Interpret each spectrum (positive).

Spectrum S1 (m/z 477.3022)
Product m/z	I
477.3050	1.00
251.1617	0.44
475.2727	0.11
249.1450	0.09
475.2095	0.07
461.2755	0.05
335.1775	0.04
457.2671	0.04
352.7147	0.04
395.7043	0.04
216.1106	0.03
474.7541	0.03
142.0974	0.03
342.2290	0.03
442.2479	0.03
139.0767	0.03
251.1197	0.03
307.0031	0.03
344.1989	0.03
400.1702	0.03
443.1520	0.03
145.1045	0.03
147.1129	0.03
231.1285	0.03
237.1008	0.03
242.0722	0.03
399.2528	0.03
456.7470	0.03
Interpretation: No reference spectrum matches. Formula: undetermined. Low-mass fragments fit 147.1129 C6H15N2O2+, 142.0974 C6H12N3O+. Retention 221 s.

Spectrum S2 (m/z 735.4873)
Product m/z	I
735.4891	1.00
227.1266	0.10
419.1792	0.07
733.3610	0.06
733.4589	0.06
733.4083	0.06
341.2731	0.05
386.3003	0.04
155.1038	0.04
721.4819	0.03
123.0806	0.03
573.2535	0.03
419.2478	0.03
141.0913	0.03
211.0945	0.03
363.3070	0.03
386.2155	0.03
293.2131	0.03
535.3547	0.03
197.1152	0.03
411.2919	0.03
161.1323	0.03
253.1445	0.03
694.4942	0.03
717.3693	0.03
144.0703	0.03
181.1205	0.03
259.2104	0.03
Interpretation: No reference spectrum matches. Formula: undetermined. Low-mass fragments fit 161.1323 C12H17+, 141.0913 C8H13O2+, 123.0806 C8H11O+. Retention 334 s.

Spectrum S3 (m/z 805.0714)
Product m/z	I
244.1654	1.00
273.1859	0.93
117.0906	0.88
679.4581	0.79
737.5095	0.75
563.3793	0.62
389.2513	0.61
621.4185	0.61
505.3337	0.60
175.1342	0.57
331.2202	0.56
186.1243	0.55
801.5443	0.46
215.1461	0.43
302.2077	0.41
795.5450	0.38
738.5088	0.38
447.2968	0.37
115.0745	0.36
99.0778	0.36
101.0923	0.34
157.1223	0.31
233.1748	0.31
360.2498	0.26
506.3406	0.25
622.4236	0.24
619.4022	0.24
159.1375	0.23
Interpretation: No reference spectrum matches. Formula: undetermined. Low-mass fragments fit 159.1375 C9H19O2+, 157.1223 C9H17O2+, 117.0906 C6H13O2+. Retention 505 s.

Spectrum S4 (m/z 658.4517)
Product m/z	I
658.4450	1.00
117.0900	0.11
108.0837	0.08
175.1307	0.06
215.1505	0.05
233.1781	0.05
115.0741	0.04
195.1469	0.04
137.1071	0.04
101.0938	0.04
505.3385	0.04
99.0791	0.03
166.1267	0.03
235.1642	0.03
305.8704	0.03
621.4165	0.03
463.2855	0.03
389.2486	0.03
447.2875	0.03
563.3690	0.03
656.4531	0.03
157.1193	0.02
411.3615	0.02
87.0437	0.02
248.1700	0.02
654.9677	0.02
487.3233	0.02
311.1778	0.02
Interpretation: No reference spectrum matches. Formula: undetermined. Low-mass fragments fit 137.1071 C8H13N2+, 87.0437 C4H7O2+. Retention 539 s.

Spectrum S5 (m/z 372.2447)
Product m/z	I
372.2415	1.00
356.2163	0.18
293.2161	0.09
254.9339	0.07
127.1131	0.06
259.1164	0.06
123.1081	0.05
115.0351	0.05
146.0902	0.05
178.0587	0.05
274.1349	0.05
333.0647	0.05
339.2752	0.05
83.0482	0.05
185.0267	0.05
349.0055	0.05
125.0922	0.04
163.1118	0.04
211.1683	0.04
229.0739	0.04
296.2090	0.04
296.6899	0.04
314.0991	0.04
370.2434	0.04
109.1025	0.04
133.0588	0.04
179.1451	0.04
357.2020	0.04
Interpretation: Best ion formula, uncertain: C25H30N3+. This scan alone may not settle the call. Retention 315 s.

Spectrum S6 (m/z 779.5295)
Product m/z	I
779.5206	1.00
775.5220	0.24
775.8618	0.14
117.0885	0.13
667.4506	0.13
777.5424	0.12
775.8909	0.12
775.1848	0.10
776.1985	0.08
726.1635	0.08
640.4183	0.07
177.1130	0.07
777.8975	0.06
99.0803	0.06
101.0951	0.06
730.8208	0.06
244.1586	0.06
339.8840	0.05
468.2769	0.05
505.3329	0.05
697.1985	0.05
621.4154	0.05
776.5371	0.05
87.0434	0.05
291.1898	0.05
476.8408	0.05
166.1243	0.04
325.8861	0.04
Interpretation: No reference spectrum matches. Formula: undetermined. Low-mass fragments fit 99.0803 C6H11O+, 87.0434 C4H7O2+. Retention 576 s.

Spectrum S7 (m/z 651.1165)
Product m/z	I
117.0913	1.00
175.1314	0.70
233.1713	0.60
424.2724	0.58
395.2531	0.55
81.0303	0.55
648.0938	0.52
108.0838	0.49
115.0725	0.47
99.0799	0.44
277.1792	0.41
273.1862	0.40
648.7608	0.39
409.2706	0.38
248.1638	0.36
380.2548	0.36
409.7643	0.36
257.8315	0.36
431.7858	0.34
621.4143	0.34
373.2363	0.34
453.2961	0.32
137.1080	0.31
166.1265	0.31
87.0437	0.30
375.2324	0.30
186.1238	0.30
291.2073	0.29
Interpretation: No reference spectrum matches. Formula: undetermined. Low-mass fragments fit 117.0913 C6H13O2+, 87.0437 C4H7O2+. Retention 543 s.

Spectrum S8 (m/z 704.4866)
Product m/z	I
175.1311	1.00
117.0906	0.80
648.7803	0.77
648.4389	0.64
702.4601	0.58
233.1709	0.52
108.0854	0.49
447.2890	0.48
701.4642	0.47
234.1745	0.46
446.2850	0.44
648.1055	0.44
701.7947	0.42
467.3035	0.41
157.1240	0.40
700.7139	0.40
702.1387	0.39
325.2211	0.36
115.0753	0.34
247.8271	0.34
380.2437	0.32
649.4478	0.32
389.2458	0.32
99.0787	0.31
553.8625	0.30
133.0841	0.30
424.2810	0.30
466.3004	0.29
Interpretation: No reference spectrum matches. Formula: undetermined. Low-mass fragments fit 117.0906 C6H13O2+, 115.0753 C6H11O2+. Retention 559 s.

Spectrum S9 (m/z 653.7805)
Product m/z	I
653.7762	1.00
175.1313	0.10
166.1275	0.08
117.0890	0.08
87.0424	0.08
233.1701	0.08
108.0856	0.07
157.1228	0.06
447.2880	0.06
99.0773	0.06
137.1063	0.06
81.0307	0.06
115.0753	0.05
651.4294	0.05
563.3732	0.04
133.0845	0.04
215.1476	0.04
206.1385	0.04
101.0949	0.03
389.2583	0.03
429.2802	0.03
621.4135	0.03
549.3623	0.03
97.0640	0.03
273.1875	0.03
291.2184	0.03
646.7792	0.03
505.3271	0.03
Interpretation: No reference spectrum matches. Formula: undetermined. Low-mass fragments fit 157.1228 C9H17O2+, 115.0753 C6H11O2+. Retention 526 s.

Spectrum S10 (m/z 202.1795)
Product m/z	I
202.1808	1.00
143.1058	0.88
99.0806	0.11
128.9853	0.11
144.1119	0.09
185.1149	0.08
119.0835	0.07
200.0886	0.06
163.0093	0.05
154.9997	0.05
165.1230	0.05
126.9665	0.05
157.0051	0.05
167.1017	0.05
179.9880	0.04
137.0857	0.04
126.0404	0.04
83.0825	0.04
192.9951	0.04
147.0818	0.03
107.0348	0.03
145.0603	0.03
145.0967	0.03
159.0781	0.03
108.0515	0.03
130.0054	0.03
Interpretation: Best ion formula, uncertain: C11H24NO2+. Retention 149 s.
Fragment ions: 202.1808 precursor; 143.1058 C8H15O2+ (loss of C3H9N); 99.0806 C6H11O+ (loss of C5H13NO)

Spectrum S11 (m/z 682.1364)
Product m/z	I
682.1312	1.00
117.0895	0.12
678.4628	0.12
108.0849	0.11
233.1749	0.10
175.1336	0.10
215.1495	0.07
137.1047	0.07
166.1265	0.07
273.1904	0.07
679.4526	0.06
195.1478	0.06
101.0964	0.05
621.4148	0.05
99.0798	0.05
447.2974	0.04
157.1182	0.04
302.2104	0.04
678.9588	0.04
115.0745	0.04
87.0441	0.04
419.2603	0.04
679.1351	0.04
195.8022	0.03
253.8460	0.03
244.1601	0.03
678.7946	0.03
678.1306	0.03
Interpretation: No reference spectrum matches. Formula: undetermined. Low-mass fragments fit 101.0964 C6H13O+, 87.0441 C4H7O2+. Retention 563 s.

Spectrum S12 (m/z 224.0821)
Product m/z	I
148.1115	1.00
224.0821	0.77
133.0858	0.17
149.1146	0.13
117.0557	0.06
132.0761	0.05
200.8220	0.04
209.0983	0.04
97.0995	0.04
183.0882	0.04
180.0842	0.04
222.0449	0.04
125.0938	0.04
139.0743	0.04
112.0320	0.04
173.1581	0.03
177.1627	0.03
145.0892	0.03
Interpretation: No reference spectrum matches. Formula: undetermined. Low-mass fragments fit 148.1115 C10H14N+. Retention 309 s.

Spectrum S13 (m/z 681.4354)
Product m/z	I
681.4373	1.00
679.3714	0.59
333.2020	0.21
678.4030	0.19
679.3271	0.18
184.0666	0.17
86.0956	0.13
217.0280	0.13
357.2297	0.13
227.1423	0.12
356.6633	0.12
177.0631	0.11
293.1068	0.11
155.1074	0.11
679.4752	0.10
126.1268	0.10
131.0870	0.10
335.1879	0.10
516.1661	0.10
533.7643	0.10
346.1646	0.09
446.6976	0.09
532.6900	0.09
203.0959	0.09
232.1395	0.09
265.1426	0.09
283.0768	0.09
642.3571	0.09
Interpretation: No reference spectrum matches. Formula: undetermined. Low-mass fragments fit 126.1268 C8H16N+, 86.0956 C5H12N+. Often a marker: 86.0956 (leucine or isoleucine immonium); isomers are possible. Retention 263 s.

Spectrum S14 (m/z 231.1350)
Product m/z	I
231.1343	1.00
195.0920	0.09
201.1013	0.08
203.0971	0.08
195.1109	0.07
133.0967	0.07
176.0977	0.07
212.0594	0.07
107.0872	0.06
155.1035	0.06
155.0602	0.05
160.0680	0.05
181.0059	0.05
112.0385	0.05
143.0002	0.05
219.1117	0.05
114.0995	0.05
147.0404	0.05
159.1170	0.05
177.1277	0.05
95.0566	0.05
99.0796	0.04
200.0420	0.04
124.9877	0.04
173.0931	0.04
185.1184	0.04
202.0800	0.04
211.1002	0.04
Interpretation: Composition C13H20NaO2+; not identified further. This ion alone may not settle the call. Retention 203 s.

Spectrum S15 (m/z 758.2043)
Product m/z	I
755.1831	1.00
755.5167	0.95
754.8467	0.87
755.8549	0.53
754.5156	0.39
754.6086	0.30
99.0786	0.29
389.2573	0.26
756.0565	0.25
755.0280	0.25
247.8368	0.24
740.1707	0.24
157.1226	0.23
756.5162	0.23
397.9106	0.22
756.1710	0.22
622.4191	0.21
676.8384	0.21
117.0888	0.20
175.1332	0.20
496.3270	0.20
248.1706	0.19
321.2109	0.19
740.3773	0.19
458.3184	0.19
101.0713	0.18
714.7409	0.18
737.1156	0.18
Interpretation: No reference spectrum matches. Formula: undetermined. Low-mass fragments fit 157.1226 C9H17O2+, 101.0713 C4H9N2O+. Retention 622 s.

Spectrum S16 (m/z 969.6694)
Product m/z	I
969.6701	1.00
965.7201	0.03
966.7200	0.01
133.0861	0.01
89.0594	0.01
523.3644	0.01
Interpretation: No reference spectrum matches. Formula: undetermined. Low-mass fragments fit 133.0861 C6H13O3+, 89.0594 C4H9O2+. Often a marker: 133.0861 (polyethylene glycol unit), 89.0594 (polyethylene glycol unit); isomers are possible. Retention 452 s.

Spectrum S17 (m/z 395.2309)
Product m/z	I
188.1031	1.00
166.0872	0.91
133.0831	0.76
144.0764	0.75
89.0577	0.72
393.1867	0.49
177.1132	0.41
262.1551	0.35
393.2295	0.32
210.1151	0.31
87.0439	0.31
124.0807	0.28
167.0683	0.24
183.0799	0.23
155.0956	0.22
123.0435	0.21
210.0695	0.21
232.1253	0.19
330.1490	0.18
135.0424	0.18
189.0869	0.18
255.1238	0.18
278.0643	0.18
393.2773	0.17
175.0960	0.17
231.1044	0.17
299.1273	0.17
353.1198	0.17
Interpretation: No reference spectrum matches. Formula: undetermined. Low-mass fragments fit 144.0764 C5H10N3O2+, 87.0439 C4H7O2+. Retention 183 s.

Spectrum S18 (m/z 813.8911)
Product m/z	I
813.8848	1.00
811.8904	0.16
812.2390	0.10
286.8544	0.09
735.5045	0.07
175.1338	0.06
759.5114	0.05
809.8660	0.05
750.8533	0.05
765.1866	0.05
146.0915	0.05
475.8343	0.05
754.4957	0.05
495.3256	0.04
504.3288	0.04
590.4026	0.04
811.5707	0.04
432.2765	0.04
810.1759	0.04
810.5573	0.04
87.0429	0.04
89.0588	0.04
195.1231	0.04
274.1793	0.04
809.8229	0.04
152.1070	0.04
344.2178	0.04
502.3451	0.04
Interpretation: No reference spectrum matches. Formula: undetermined. Low-mass fragments fit 152.1070 C9H14NO+, 146.0915 C5H12N3O2+, 89.0588 C4H9O2+. Often a marker: 89.0588 (polyethylene glycol unit); isomers are possible. Retention 590 s.

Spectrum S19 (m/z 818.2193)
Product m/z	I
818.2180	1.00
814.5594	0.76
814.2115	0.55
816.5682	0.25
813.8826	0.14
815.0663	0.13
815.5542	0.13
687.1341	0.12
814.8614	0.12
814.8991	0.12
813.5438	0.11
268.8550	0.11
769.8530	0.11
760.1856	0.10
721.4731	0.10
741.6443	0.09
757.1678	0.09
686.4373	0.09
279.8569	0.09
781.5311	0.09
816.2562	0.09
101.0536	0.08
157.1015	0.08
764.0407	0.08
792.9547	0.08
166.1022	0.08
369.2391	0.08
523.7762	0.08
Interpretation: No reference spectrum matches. Formula: undetermined. Low-mass fragments fit 157.1015 C12H13+. Retention 599 s.

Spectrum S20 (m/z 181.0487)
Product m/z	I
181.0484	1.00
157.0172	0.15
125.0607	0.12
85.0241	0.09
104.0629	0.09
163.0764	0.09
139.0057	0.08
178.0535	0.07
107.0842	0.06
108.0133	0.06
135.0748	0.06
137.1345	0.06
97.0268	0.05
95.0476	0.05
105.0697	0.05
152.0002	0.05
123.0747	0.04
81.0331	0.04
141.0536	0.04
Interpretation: Best ion formula, uncertain: C9H9O4+. This scan alone may not settle the call. Retention 188 s.
